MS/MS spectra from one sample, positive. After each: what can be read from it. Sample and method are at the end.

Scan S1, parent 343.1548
strong (>30%): 163.0752 [C10H11O2+]
medium (5-30%): 105.0331 [C7H5O+] 164.0777
What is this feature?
[M+H]+ of C20H22O5; probably Di(propylene glycol) dibenzoate, CC(COCC(C)OC(=O)c1ccccc1)OC(=O)c1ccccc1 or a near isomer. Likely class: Benzene and substituted derivatives. (p = 0.84). Retention time: 6.0 min.
Ranked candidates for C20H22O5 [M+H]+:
0.34 Di(propylene glycol) dibenzoate, CC(COCC(C)OC(=O)c1ccccc1)OC(=O)c1ccccc1
0.11 2-(2-benzoyloxypropoxy)propyl benzoate, CC(COC(=O)c1ccccc1)OCC(C)OC(=O)c1ccccc1
0.10 3-(3-benzoyloxypropoxy)propyl benzoate, O=C(OCCCOCCCOC(=O)c1ccccc1)c1ccccc1
0.09 2-(1-benzoyloxypropan-2-yloxy)propyl benzoate, CC(COC(=O)c1ccccc1)OC(C)COC(=O)c1ccccc1
0.36 something else

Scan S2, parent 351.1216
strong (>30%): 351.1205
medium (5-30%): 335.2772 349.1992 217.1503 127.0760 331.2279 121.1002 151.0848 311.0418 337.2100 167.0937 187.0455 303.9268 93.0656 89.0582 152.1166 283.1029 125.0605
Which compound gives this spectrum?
Ion formula probably C19H20NaO5+. This ion alone may not settle the call. Retention time: 5.6 min.

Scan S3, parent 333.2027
strong (>30%): 333.2032 [precursor] 149.0598 [C9H9O2+]
medium (5-30%): 331.1873 150.0624
weak (<5%): 99.0838 331.2247 93.0701 [C7H9+] 95.0803
Annotation?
Ion formula probably C18H30NaO4+. This spectrum alone may not be enough to confirm it. (p = 0.59). Retention time: 5.6 min.

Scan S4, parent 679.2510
strong (>30%): 337.1051 [C18H18NaO5+] 365.1357 [C20H22NaO5+]
medium (5-30%): 338.1083 366.1386
Best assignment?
C38H40NaO10+; most likely C19H20O5 as [2M+Na]+. No structure assigned. This ion alone may not settle the call. (p = 0.85). Retention time: 5.8 min.

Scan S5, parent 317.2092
strong (>30%): 317.2081 [precursor]
medium (5-30%): 149.0595 [C9H9O2+]
weak (<5%): 150.0638 105.0333 [C7H5O+]
What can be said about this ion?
Ion formula probably C18H30NaO3+. This scan alone may not settle the call. (p = 0.81). Retention time: 5.9 min.

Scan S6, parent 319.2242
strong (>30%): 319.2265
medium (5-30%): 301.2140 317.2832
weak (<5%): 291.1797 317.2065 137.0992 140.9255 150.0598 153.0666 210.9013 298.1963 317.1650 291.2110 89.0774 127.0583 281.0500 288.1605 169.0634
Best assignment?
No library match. No formula scored well. Losses from the precursor: H2O to 301.2140. Retention time: 5.8 min.

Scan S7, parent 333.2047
strong (>30%): 333.2042 [precursor] 149.0592 [C9H9O2+]
medium (5-30%): 150.0627
weak (<5%): 316.1955 315.1917 95.0851 [C7H11+] 105.0306 331.2014
What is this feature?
Ion formula probably C20H29O4+. This ion alone may not settle the call. (p = 0.73). Retention time: 5.8 min.

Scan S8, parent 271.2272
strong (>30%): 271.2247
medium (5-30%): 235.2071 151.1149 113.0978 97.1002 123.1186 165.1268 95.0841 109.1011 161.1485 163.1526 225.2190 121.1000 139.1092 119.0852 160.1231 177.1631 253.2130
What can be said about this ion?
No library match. No formula scored well. Losses from the precursor: 2 H2O to 235.2071. Fragments with one fitting formula: 109.1011 C8H13+. Retention time: 5.9 min.

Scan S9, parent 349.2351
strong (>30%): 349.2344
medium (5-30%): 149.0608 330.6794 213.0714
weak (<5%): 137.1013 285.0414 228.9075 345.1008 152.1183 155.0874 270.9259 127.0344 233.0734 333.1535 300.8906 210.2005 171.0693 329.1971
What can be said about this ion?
Composition C19H34NaO4+; not identified further. This ion alone may not settle the call. Retention time: 5.7 min.

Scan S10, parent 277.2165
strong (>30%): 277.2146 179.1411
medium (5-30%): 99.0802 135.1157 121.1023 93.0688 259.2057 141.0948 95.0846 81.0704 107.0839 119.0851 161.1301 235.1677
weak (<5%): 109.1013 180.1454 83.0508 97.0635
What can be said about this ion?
Composition C18H29O2+; not identified further. Retention time: 5.9 min.

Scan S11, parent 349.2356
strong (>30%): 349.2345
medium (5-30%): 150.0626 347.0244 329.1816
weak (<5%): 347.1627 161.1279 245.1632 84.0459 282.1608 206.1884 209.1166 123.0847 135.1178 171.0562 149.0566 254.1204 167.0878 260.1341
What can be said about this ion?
Composition C19H34NaO4+; not identified further. This ion alone may not settle the call. Retention time: 5.6 min.

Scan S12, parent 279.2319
strong (>30%): 279.2311 [precursor] 81.0694 [C6H9+]
medium (5-30%): 95.0854 [C7H11+] 109.1019 [C8H13+] 123.1169 [C9H15+] 195.1384 [C12H19O2+ (C6H12 lost)] 223.1685 [C14H23O2+ (C4H8 lost)] 151.1457 107.0829 209.1524 137.1336 173.1299
weak (<5%): 149.1316 [C11H17+] 149.0966 [C10H13O+] 177.1278 [C12H17O+] 147.1169 [C11H15+] 159.1162 133.0987
Which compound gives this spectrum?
Probably FA 18:3, C18H30O2, as [M+H]+. (p = 0.81). Retention time: 5.8 min.

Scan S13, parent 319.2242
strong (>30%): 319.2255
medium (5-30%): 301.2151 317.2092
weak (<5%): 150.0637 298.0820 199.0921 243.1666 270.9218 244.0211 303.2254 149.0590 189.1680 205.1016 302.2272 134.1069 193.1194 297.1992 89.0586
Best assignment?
A weak lead: FA 18:2;O, C18H32O3, [M+Na]+. Retention time: 5.8 min.

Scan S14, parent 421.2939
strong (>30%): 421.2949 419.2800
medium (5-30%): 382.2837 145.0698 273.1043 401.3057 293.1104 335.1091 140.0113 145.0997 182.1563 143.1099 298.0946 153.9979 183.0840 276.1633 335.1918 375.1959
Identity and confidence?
Ion formula probably C25H41O5+. This scan alone may not settle the call. Retention time: 5.7 min.

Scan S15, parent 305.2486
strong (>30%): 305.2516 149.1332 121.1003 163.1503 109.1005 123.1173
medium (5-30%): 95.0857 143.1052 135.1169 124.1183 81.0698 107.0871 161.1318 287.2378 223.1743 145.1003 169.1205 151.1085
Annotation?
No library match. No formula scored well. Losses from the precursor: H2O to 287.2378. Fragments with one fitting formula: 161.1318 C12H17+, 135.1169 C10H15+, 123.1173 C9H15+, 109.1005 C8H13+, 95.0857 C7H11+, 81.0698 C6H9+. Retention time: 5.9 min.

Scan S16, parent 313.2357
strong (>30%): 149.0596 [C9H9O2+] 313.2366 [precursor]
medium (5-30%): 293.2120 105.0348 150.0610
Identity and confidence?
Ion formula probably C18H33O4+. This scan alone may not settle the call. (p = 0.73). Retention time: 5.6 min.

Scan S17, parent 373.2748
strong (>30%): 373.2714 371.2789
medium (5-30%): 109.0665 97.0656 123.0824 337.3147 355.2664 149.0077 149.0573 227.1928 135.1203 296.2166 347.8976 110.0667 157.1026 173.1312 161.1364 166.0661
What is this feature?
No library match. No formula scored well. Retention time: 5.8 min.

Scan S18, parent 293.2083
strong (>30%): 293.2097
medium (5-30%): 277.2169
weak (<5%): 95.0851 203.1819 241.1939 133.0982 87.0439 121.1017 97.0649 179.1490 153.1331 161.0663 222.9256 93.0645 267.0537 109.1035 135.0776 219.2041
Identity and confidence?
Composition C16H30NaO3+; not identified further. This ion alone may not settle the call. Retention time: 5.9 min.

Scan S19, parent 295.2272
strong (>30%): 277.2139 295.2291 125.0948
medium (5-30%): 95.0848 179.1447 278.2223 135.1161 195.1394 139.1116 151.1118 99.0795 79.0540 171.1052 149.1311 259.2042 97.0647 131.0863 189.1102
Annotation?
Composition C18H31O3+; not identified further. Retention time: 5.9 min.

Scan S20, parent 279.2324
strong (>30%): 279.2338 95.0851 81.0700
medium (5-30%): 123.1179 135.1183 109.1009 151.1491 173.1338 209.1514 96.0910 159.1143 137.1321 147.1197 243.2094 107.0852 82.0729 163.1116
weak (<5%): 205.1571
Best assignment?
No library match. No formula scored well. Fragments with one fitting formula: 163.1116 C11H15O+, 137.1321 C10H17+, 109.1009 C8H13+, 107.0852 C8H11+, 95.0851 C7H11+, 81.0700 C6H9+. Retention time: 5.8 min.

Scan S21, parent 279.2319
strong (>30%): 279.2318 [precursor] 95.0854 [C7H11+]
medium (5-30%): 81.0698 [C6H9+] 137.1321 [C10H17+] 109.1019 [C8H13+] 123.1170 [C9H15+] 223.1687 [C14H23O2+ (C4H8 lost)] 173.1337 151.1460 135.1163 [C10H15+] 83.0866 195.1351 261.2223 [C18H29O+ (H2O lost)] 243.2077 91.0534 [C7H7+] 149.1281 187.1465
weak (<5%): 122.1060
What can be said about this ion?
Composition C18H31O2+; not identified further. Likely class: Fatty Acyls. (p = 1.00). Retention time: 5.8 min.

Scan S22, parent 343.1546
strong (>30%): 163.0753 [C10H11O2+]
medium (5-30%): 105.0334 [C7H5O+] 164.0783
Which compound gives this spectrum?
[M+H]+ of C20H22O5; probably Di(propylene glycol) dibenzoate, CC(COCC(C)OC(=O)c1ccccc1)OC(=O)c1ccccc1 or a near isomer. Likely class: Benzene and substituted derivatives. (p = 0.84). Retention time: 5.9 min.
Ranked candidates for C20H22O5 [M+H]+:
0.34 Di(propylene glycol) dibenzoate, CC(COCC(C)OC(=O)c1ccccc1)OC(=O)c1ccccc1
0.11 2-(2-benzoyloxypropoxy)propyl benzoate, CC(COC(=O)c1ccccc1)OCC(C)OC(=O)c1ccccc1
0.10 3-(3-benzoyloxypropoxy)propyl benzoate, O=C(OCCCOCCCOC(=O)c1ccccc1)c1ccccc1
0.09 2-(1-benzoyloxypropan-2-yloxy)propyl benzoate, CC(COC(=O)c1ccccc1)OC(C)COC(=O)c1ccccc1
0.36 something else

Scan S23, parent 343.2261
strong (>30%): 343.2260 [precursor] 163.0751 [C10H11O2+]
medium (5-30%): 105.0337 [C7H5O+] 164.0791
weak (<5%): 341.2032 340.8724 341.1418 328.3849
What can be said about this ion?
[M+Na]+ of C20H32O3, probably Grindelic acid, CC1=CCC2C(C)(C)CCCC2(C)C12CCC(C)(CC(=O)O)O2. This scan alone may not settle the call. (p = 0.72). Retention time: 5.7 min.
Ranked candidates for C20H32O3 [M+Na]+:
0.72 Grindelic acid, CC1=CCC2C(C)(C)CCCC2(C)C12CCC(C)(CC(=O)O)O2
0.28 something else

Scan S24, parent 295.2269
strong (>30%): 179.1420 [C12H19O+] 277.2155 [C18H29O2+ (H2O lost)]
medium (5-30%): 278.2225 99.0805 [C6H11O+] 135.1170 [C10H15+] 121.1001 95.0856 [C7H11+] 180.1470 133.1015 [C10H13+] 81.0688 295.2265 [precursor] 107.0871 153.1307 93.0689 [C7H9+] 83.0849 [C6H11+] 149.1306
weak (<5%): 97.1020 [C7H13+] 91.0544 [C7H7+]
Identity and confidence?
Composition C18H31O3+; not identified further. This scan alone may not settle the call. (p = 0.98). Retention time: 5.9 min.

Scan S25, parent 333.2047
strong (>30%): 333.2045 [precursor] 149.0598 [C9H9O2+]
medium (5-30%): 331.1850 150.0634
weak (<5%): 195.1207 311.1678 105.0358 139.1120 [C9H15O+] 215.1859 302.1512 252.8984
Annotation?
Ion formula probably C20H29O4+. This scan alone may not settle the call. (p = 0.85). Retention time: 5.6 min.

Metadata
Organism: Homo sapiens
Instrument: maXis
Preparation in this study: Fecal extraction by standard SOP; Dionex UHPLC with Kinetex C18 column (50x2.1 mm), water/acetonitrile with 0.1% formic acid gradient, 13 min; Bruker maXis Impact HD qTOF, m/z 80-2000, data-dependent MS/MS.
This injection: material: feces
Dataset: Danone fermentation study
Keywords: fecal, fermentation, fermented foods
Accession: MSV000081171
